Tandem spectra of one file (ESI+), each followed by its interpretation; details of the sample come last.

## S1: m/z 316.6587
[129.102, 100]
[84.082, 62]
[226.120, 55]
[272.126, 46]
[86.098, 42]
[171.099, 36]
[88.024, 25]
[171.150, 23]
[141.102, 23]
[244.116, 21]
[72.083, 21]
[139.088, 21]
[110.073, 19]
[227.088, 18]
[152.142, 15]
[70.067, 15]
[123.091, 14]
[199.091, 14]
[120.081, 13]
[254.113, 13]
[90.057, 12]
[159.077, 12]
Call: Unassigned. RT = 2.1 min

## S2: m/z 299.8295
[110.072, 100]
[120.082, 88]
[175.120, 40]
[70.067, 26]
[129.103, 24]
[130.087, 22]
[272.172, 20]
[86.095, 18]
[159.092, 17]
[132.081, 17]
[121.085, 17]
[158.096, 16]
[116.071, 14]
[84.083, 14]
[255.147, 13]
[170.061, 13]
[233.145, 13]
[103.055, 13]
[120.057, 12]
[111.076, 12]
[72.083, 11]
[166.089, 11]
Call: Unassigned. RT = 2.8 min

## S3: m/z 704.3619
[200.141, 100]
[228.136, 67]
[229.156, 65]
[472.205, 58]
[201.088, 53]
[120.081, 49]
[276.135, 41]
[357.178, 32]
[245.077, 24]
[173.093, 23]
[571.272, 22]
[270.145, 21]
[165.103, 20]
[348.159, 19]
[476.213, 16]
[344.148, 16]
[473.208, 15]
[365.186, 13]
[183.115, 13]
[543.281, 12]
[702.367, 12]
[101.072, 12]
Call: Likely formula C33H49N7O10 ([M+H]+, ion C33H50N7O10+). Estimated probability 0.81. RT = 3.4 min.
Peak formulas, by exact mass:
543.281 = C23H39N6O9+
476.213 = C17H30N7O9+
472.205 = C19H30N5O9+
276.135 = C14H18N3O3+
270.145 = C12H20N3O4+
245.077 = C9H13N2O6+
229.156 = C11H21N2O3+
228.136 = C10H18N3O3+
201.088 = C8H13N2O4+
200.141 = C9H18N3O2+
173.093 = C7H13N2O3+
165.103 = C9H13N2O+
101.072 = C4H9N2O+

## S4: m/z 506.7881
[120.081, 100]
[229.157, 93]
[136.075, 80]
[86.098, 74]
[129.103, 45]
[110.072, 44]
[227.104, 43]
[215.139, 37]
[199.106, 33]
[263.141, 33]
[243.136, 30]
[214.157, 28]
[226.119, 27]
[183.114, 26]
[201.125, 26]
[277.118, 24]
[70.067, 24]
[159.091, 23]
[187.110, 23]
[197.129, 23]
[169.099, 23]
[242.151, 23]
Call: No confident match or formula. RT = 3.4 min

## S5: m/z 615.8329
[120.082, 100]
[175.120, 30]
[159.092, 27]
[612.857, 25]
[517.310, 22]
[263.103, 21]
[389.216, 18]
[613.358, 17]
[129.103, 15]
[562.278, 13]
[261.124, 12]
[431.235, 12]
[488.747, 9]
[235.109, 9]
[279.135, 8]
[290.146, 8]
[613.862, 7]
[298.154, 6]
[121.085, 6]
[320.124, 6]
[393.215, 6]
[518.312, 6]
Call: Small ions: 159.092 C10H11N2+. Commonly read as 159.092 (tryptophan immonium), though other structures fit. RT = 3.5 min

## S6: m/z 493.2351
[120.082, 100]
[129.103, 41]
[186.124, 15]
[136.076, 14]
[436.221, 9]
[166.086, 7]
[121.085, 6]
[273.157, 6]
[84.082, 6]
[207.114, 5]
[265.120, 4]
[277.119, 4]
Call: No confident match or formula. RT = 3.8 min

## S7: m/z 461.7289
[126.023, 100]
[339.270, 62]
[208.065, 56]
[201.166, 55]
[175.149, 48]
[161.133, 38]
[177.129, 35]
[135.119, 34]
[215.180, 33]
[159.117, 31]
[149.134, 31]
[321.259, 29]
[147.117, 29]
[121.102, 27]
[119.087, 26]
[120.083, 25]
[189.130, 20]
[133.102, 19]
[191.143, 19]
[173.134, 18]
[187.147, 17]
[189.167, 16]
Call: Small ions: 173.134 C13H17+, 161.133 C12H17+, 159.117 C12H15+, 147.117 C11H15+, 133.102 C10H13+, 121.102 C9H13+, 119.087 C9H11+. RT = 4.2 min

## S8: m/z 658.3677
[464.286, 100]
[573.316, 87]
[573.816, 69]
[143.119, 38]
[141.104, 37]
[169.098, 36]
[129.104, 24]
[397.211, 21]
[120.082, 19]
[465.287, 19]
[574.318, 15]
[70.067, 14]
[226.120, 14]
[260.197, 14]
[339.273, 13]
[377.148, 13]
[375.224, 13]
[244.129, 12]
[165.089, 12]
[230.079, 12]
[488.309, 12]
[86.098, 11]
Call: Small ions: 143.119 C7H15N2O+, 141.104 C7H13N2O+. RT = 4.5 min

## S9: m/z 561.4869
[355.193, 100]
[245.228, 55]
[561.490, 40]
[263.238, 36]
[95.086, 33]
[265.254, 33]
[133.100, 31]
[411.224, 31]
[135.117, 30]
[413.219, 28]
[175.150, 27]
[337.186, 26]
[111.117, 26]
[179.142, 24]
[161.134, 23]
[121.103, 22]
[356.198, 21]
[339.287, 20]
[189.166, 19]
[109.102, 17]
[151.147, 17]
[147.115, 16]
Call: Composition C36H65O4+; not identified further. This scan alone may not settle the call. RT = 8.1 min

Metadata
Source: Mus musculus
MS platform: impact
This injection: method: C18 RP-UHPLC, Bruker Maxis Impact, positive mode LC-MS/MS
Keywords: GNPS, Metabolomics, mus musculus
